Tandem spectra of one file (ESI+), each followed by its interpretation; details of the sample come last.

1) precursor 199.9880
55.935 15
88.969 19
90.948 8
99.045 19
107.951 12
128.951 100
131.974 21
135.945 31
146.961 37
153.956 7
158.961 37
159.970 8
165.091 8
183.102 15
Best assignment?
Reads as inorganic or metal-containing ion. Estimated probability 0.80. Elutes at 1.7 min.

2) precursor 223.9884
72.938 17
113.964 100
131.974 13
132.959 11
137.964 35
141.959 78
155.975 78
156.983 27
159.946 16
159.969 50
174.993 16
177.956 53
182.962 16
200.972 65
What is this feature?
Reads as inorganic or metal-containing ion. Estimated probability 0.80. Elutes at 2.0 min.

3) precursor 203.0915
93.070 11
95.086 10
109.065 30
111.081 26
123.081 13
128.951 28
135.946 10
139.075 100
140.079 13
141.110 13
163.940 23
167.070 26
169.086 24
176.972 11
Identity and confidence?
Likely formula C9H14O5 ([M+H]+, ion C9H15O5+). Estimated probability 0.87. Elutes at 2.1 min.

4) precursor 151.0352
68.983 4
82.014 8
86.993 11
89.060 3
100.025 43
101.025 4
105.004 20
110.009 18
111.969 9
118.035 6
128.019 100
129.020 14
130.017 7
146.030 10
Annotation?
Reads as magnesium adduct ion (MgC5H7N2O2+). Estimated probability 0.79. Elutes at 2.0 min.

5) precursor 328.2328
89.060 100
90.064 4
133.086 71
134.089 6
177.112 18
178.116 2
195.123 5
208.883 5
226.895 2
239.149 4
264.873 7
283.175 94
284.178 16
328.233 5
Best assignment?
Tentatively CCOCCOCCOCCOCCOCCOCCO (C14H30O7, [M+NH4]+). Class: Organooxygen compounds. Estimated probability 0.62. Elutes at 1.9 min.
Chance of each structure for C14H30O7 [M+NH4]+: CCOCCOCCOCCOCCOCCOCCO: 0.62 | other: 0.38

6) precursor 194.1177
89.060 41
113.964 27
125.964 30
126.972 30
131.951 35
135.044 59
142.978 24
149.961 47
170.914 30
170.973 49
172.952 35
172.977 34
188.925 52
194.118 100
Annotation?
Best ion formula, uncertain: C11H16NO2+. Some main peaks are unassigned, so the spectrum may be mixed. Elutes at 1.9 min.

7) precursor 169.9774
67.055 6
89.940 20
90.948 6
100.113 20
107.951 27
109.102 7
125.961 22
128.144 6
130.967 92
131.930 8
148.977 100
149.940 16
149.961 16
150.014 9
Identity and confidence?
Reads as inorganic or metal-containing ion. Estimated probability 0.80. Elutes at 1.8 min.

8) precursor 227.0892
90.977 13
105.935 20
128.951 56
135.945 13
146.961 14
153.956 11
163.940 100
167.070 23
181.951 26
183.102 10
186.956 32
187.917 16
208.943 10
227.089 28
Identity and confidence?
Ion formula C9H16NaO5+; adduct and structure open. Another ion of the same compound would help confirm this. Some main peaks are unassigned, so the spectrum may be mixed. Elutes at 1.8 min.

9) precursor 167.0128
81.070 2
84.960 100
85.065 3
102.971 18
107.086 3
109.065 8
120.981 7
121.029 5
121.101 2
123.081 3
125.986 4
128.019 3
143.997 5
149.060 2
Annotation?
Reads as inorganic or metal-containing ion. Estimated probability 0.80. Elutes at 1.7 min.

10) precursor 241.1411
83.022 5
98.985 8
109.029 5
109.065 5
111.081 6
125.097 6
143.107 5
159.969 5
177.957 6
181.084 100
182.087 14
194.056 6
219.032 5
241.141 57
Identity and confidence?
Best ion formula, uncertain: C11H22NaO4+. Estimated probability 0.82. Elutes at 2.1 min.
Chance of each structure for C11H22O4 [M+Na]+: 4-methoxy-2,4-dimethyl-6-propan-2-yloxyoxan-3-ol, COC1(C)CC(OC(C)C)OC(C)C1O: 0.05 | 2-(hydroxymethyl)-4,5-dimethyl-6-propan-2-yloxyoxan-3-ol, CC(C)OC1OC(CO)C(O)C(C)C1C: 0.05 | other: 0.90

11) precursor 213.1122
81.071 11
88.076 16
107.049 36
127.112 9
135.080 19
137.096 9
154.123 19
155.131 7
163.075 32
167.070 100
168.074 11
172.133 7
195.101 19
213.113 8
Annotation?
Tentatively 4-(3-hydroxypropyl)-2,6-dimethoxyphenol, COc1cc(CCCO)cc(OC)c1O (C11H16O4, [M+H]+). Class: Phenols. Estimated probability 0.63. Elutes at 2.2 min.
Chance of each structure for C11H16O4 [M+H]+: 4-(3-hydroxypropyl)-2,6-dimethoxyphenol, COc1cc(CCCO)cc(OC)c1O: 0.63 | other: 0.37

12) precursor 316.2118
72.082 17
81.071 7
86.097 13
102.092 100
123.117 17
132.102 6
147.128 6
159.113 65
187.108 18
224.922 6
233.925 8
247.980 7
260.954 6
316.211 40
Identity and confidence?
Best ion formula, uncertain: C16H30NO5+. A better scan would help confirm this. Estimated probability 0.75. Elutes at 2.2 min.

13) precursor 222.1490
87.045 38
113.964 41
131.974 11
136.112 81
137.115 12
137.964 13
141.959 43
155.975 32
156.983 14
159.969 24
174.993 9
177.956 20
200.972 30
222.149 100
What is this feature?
Best ion formula, uncertain: C13H20NO2+. Some main peaks are unassigned, so the spectrum may be mixed. Elutes at 2.1 min.

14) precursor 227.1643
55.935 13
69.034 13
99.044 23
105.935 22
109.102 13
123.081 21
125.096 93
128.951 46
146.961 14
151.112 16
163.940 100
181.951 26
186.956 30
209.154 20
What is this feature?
Likely formula C13H22O3 ([M+H]+, ion C13H23O3+). Some main peaks are unassigned, so the spectrum may be mixed. Elutes at 1.9 min.

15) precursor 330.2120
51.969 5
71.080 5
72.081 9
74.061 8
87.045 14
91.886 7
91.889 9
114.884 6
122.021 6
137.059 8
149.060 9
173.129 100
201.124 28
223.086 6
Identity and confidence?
By mass alone: 173.129 C8H17N2O2+, 87.045 C4H7O2+. Elutes at 2.1 min.

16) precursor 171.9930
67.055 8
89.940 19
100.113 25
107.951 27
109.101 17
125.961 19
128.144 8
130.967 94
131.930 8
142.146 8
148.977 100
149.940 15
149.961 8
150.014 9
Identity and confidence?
Reads as inorganic or metal-containing ion. Estimated probability 0.80. Elutes at 2.0 min.

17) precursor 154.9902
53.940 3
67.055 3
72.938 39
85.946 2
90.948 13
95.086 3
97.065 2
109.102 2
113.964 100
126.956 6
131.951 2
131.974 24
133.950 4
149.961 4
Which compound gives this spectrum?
Reads as inorganic or metal-containing ion. Estimated probability 0.80. Elutes at 2.0 min.

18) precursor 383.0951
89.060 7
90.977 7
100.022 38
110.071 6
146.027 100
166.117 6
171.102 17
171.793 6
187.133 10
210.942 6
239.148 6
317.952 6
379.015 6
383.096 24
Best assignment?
By mass alone: 171.102 C9H15O3+, 110.071 C5H8N3+, 89.060 C4H9O2+. Elutes at 1.9 min.

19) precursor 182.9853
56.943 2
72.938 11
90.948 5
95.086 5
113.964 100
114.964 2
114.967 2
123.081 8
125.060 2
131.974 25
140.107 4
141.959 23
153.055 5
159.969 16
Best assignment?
Reads as inorganic or metal-containing ion. Estimated probability 0.80. Elutes at 2.1 min.

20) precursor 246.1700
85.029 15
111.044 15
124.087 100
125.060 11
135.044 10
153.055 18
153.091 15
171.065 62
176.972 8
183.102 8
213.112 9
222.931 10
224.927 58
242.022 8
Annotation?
Best ion formula, uncertain: C12H24NO4+. Elutes at 2.0 min.

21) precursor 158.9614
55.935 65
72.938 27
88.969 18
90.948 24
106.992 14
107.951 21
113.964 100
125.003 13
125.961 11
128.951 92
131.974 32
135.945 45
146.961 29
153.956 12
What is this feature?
Reads as inorganic or metal-containing ion. Estimated probability 0.80. Elutes at 2.1 min.

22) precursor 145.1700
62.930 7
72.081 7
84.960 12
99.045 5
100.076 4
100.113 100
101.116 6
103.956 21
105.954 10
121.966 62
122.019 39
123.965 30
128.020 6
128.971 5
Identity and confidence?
Likely formula C8H20N2 ([M+H]+, ion C8H21N2+). Some main peaks are unassigned, so the spectrum may be mixed. Elutes at 2.1 min.

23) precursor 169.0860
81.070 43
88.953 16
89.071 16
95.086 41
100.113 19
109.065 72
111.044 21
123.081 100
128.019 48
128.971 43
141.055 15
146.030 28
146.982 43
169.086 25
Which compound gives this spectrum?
Likely formula C9H12O3 ([M+H]+, ion C9H13O3+). Estimated probability 0.87. Elutes at 1.8 min.

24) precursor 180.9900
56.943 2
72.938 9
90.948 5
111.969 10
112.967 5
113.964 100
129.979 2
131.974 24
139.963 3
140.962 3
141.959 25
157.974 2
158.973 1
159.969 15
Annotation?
Reads as inorganic or metal-containing ion. Estimated probability 0.80. Elutes at 1.9 min.

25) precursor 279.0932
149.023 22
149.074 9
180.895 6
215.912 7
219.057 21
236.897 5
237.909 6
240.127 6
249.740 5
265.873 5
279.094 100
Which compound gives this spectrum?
Best ion formula, uncertain: C18H16OP+. A better scan would help confirm this. Elutes at 1.7 min.

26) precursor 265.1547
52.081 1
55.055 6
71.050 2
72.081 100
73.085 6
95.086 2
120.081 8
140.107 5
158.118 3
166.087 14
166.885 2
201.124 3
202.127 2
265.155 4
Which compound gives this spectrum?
Likely Valylphenylalanine, CC(C)C(N)C(=O)NC(Cc1ccccc1)C(=O)O or a close isomer (C14H20N2O3, [M+H]+). Class: Carboxylic acids and derivatives. Estimated probability 0.76. Elutes at 2.1 min.
Chance of each structure for C14H20N2O3 [M+H]+: Valylphenylalanine, CC(C)C(N)C(=O)NC(Cc1ccccc1)C(=O)O: 0.76 | other: 0.24

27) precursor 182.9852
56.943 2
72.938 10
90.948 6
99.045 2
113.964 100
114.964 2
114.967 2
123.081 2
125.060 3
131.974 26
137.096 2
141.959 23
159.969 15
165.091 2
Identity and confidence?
Reads as inorganic or metal-containing ion. Estimated probability 0.80. Elutes at 1.7 min.

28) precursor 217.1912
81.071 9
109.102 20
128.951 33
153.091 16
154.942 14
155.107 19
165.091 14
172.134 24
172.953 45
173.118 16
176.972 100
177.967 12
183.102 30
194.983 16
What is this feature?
Best ion formula, uncertain: C11H25N2O2+. Another ion of the same compound would help confirm this. Some main peaks are unassigned, so the spectrum may be mixed. Elutes at 2.1 min.

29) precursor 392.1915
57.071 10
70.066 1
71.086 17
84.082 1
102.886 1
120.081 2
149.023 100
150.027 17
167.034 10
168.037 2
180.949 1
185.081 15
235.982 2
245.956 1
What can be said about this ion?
Best ion formula, uncertain: C17H30NO9+. Estimated probability 0.60. Elutes at 2.1 min.

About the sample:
Species: Homo sapiens
Mass spectrometer: Q Exactive
Study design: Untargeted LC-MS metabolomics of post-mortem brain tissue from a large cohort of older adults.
Material: brain tissue
Study: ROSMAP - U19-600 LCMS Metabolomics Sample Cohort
